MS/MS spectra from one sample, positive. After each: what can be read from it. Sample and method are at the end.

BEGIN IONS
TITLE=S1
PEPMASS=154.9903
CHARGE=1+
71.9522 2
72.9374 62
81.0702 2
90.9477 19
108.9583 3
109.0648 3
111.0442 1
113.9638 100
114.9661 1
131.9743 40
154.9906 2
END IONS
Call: Likely inorganic or metal-containing ion. Estimated probability 0.80. RT 2.3 min.

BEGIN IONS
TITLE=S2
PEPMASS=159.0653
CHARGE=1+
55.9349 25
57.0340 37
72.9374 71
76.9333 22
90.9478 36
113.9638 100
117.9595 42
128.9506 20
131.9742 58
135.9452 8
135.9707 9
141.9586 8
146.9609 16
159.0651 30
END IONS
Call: Ion formula probably C7H11O4+. The call may need more than this one scan. Much of the strong signal is not assigned to this ion. RT 2.2 min.

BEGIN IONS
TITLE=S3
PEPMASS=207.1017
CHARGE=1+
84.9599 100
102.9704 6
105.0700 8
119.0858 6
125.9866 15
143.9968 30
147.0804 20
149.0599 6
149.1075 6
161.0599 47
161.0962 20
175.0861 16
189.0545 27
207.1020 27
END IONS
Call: Probably not a sample metabolite as such: calcium adduct ion, CaC6H19N2O3+. Estimated probability 0.75. RT 2.4 min.

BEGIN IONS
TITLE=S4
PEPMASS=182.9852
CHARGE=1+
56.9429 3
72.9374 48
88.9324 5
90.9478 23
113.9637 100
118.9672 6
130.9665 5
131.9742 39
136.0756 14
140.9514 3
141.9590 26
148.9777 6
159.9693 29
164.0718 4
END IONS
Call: Likely inorganic or metal-containing ion. Estimated probability 0.80. RT 2.2 min.

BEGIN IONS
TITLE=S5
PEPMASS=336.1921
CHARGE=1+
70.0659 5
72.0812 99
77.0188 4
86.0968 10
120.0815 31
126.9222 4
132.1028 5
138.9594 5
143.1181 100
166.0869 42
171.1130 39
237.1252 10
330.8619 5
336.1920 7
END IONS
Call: Tentatively Ala-Val-Phe, CC(N)C(=O)NC(C(=O)NC(Cc1ccccc1)C(=O)O)C(C)C or a related isomer (C17H25N3O4, [M+H]+). Class: Polypeptides. Estimated probability 0.53. RT 2.5 min.
Ranked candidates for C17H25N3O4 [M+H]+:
25% Ala-Val-Phe, CC(N)C(=O)NC(C(=O)NC(Cc1ccccc1)C(=O)O)C(C)C
7% Val-Ala-Phe, CC(NC(=O)C(N)C(C)C)C(=O)NC(Cc1ccccc1)C(=O)O
68% none of these

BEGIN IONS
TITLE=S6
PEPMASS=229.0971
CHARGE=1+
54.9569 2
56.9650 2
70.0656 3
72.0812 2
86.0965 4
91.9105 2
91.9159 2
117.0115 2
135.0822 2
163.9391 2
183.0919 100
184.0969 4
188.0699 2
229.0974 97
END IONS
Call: Precursor loses CH2O2 to 183.0919. Ion formula probably C13H13N2O2+. Estimated probability 0.76. RT 2.3 min.
Ranked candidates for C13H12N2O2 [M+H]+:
32% CC1=NC(C(=O)O)Cc2c1[nH]c1ccccc21
68% none of these

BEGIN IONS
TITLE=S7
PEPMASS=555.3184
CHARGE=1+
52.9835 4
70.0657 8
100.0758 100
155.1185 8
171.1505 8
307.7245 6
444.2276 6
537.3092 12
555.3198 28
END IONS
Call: Precursor loses H2O to 537.3092. Ion formula probably C30H43N4O6+. A better scan would help confirm this. Estimated probability 0.69. RT 2.5 min.

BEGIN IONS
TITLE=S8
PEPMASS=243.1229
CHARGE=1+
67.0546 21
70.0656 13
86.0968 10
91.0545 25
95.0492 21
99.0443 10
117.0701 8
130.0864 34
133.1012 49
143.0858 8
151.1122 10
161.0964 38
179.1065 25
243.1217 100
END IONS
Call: Precursor loses CH2O2 + H2O to 179.1065. By mass alone: 133.1012 C10H13+, 95.0492 C6H7O+, 91.0545 C7H7+. Commonly read as 91.0545 (benzyl or tropylium), though other structures fit. RT 2.4 min.

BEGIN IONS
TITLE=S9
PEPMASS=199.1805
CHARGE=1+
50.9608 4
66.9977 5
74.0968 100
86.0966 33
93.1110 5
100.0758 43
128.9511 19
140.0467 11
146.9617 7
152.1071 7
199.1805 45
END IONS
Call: Likely formula C11H22N2O ([M+H]+, ion C11H23N2O+). Class: Organic carbonic acids and derivatives. Estimated probability 0.88. RT 2.3 min.
Ranked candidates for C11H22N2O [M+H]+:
20% 3-cyclohexyl-1,1-diethylurea, CCN(CC)C(=O)NC1CCCCC1
80% none of these

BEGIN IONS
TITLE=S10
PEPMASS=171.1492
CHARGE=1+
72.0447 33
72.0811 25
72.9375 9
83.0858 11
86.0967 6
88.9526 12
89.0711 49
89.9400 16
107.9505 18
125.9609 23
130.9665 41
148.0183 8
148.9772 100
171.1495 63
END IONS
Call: Ion formula probably C9H19N2O+. Much of the strong signal is not assigned to this ion. RT 2.3 min.

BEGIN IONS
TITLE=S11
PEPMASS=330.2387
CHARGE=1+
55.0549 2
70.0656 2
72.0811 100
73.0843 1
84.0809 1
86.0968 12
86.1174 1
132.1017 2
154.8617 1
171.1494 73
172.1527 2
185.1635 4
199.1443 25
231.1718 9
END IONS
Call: Likely formula C16H31N3O4 ([M+H]+, ion C16H32N3O4+). Estimated probability 0.99. RT 2.5 min.
Ranked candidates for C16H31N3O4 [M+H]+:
29% Val-Val-Leu, CC(C)CC(NC(=O)C(NC(=O)C(N)C(C)C)C(C)C)C(=O)O
18% Val-Val-Ile, CCC(C)C(NC(=O)C(NC(=O)C(N)C(C)C)C(C)C)C(=O)O
53% none of these

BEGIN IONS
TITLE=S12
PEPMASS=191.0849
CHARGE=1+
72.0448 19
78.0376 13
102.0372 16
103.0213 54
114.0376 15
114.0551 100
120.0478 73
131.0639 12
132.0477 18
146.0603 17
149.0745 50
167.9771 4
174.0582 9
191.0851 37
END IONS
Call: Precursor loses C2H2O to 149.0745, C2H4O2 to 131.0639. Likely formula C7H14N2O2S ([M+H]+, ion C7H15N2O2S+). Estimated probability 0.89. RT 2.4 min.
Ranked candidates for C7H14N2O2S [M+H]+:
38% S-[2-(3-aminopropanoylamino)ethyl] ethanethioate, CC(=O)SCCNC(=O)CCN
4% CC(=O)NCCC(=O)SCCN (in silico)
58% none of these

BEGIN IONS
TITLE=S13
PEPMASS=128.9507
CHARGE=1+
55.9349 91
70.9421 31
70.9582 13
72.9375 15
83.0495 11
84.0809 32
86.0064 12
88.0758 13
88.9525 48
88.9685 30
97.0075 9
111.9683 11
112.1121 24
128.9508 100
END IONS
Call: Likely inorganic or metal-containing ion. Estimated probability 0.80. RT 2.4 min.

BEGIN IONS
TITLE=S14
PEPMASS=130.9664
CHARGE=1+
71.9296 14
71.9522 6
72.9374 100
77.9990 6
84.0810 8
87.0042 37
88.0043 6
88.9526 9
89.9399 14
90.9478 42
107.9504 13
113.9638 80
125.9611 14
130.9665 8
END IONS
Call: Likely inorganic or metal-containing ion. Estimated probability 0.80. RT 2.4 min.

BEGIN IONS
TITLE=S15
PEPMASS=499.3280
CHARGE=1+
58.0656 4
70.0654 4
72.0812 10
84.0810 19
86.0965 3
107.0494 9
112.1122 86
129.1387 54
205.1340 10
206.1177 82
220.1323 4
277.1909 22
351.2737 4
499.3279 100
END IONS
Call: Tentatively O=C(CCc1ccccc1O)NCCCNCCCCNCCCNC(=O)CCc1ccccc1O or a related isomer (C28H42N4O4, [M+H]+). Class: Phenols. Estimated probability 0.51. RT 2.4 min.
Ranked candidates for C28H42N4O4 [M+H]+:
17% O=C(CCc1ccccc1O)NCCCNCCCCNCCCNC(=O)CCc1ccccc1O
7% NCCCNCCCCN(CCCNC(=O)CCc1ccc(O)cc1)C(=O)CCc1ccc(O)cc1 (in silico)
4% O=C(CCc1ccc(O)cc1)NCCCNCCCCNCCCNC(=O)CCc1ccc(O)cc1
72% none of these

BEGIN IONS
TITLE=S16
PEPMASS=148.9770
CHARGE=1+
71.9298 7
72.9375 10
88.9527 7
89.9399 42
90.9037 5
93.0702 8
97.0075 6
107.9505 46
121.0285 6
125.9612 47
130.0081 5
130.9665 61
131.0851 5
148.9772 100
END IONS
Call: Likely inorganic or metal-containing ion. Estimated probability 0.80. RT 2.3 min.

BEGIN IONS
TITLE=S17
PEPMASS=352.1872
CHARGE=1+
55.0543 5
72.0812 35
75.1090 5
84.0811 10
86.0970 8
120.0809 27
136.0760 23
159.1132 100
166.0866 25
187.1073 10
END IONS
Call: Tentatively Val-Ser-Phe, CC(C)C(N)C(=O)NC(CO)C(=O)NC(Cc1ccccc1)C(=O)O or a related isomer (C17H25N3O5, [M+H]+). Estimated probability 0.67. RT 2.5 min.
Ranked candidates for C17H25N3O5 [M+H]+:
67% Val-Ser-Phe, CC(C)C(N)C(=O)NC(CO)C(=O)NC(Cc1ccccc1)C(=O)O
4% Ser-Val-Phe, CC(C)C(NC(=O)C(N)CO)C(=O)NC(Cc1ccccc1)C(=O)O
29% none of these

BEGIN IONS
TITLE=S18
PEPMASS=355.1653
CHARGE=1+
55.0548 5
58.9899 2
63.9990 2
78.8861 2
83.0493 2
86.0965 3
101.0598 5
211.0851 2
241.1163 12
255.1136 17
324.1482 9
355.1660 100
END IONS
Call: Ion formula probably C20H23N2O4+. Estimated probability 0.64. RT 2.4 min.
Ranked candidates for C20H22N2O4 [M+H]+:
30% CN(CCCCC(=O)O)c1ccc(C=Cc2ccc([N+](=O)[O-])cc2)cc1
10% CCCc1ccc(-c2cc3cn(C4CCC(CO)O4)c(=O)nc3o2)cc1
9% CCCc1ccc(-c2cc3cn(C4CC(O)C(C)O4)c(=O)nc3o2)cc1
51% none of these

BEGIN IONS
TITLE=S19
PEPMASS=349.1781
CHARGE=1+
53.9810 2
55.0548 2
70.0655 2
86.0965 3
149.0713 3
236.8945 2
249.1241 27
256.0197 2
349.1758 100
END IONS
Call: By mass alone: 86.0965 C5H12N+, 70.0655 C4H8N+, 55.0548 C4H7+. Tentative formulas, best first: C15H29N2O5S+ (score 0.25, explains 73%). RT 2.5 min.

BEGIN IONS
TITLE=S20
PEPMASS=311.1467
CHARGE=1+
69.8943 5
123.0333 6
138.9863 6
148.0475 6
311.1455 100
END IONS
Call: Ion formula probably C14H24NaO6+. A better scan would help confirm this. RT 2.5 min.

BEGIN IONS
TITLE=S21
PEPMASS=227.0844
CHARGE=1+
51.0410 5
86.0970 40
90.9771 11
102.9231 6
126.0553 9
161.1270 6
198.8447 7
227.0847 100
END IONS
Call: Likely formula C10H14N2O2S ([M+H]+, ion C10H15N2O2S+). A better scan would help confirm this. Estimated probability 0.76. RT 2.4 min.

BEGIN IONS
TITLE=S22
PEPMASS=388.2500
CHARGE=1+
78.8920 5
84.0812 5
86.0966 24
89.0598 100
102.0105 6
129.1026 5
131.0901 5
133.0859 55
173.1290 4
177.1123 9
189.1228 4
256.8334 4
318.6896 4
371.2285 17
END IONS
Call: By mass alone: 133.0859 C6H13O3+, 89.0598 C4H9O2+, 86.0966 C5H12N+. Commonly read as 133.0859 (polyethylene glycol unit), 89.0598 (polyethylene glycol unit), 86.0966 (leucine or isoleucine immonium), though other structures fit. Tentative formulas, best first: C20H38NO4S+ (score 0.15, explains 60%). RT 2.5 min.

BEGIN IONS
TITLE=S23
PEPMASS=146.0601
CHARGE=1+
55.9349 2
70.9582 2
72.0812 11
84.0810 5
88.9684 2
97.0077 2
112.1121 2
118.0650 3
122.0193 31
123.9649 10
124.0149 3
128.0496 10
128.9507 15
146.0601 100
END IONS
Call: Precursor loses H2O to 128.0496. Ion formula C9H8NO+; adduct and structure open. RT 2.3 min.

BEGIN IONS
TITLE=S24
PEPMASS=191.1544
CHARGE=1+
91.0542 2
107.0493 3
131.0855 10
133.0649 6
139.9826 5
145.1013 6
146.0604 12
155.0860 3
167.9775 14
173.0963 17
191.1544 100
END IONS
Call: Ion formula probably C12H19N2+. This ion alone may not settle the call. RT 2.2 min.

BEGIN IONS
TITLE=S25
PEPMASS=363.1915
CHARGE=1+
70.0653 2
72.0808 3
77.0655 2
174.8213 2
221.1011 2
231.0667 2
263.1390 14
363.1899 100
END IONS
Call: Likely formula C19H26N2O5 ([M+H]+, ion C19H27N2O5+). Estimated probability 0.72. RT 2.2 min.
Ranked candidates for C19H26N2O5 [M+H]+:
38% CC(C)(C)OC(=O)N1CCCC1C(=O)NC(Cc1ccccc1)C(=O)O
19% CC(C)(C)OC(=O)NC(Cc1ccccc1)C(=O)N1CCCC1C(=O)O
43% none of these

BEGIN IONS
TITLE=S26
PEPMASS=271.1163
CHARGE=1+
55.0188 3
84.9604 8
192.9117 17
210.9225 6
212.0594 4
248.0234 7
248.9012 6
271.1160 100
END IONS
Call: Likely inorganic or metal-containing ion. A better scan would help confirm this. Estimated probability 0.67. RT 2.4 min.

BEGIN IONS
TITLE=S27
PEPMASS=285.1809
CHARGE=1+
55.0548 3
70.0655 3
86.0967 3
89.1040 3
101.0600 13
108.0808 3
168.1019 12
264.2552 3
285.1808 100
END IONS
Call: Ion formula probably C14H25N2O4+. The call may need more than this one scan. Estimated probability 0.76. RT 2.3 min.

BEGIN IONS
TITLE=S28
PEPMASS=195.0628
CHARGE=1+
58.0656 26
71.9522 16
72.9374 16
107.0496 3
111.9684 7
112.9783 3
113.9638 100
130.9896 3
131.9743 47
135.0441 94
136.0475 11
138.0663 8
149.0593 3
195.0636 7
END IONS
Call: By mass alone: 138.0663 C6H8N3O+, 58.0656 C3H8N+. RT 2.3 min.

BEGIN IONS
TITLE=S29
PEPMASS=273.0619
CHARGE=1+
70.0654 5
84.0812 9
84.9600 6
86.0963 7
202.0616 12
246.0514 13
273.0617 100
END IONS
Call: Precursor loses HCN to 246.0514. Ion formula probably C12H9N4O4+. A better scan would help confirm this. RT 2.4 min.

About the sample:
Species: Rattus norvegicus
Acquired on: Q Exactive
Preparation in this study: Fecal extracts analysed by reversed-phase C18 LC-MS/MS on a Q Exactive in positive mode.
Run details: treatment: prebiotic diet; material: feces
Study: ONR Primary - Rat - fecal
Accession: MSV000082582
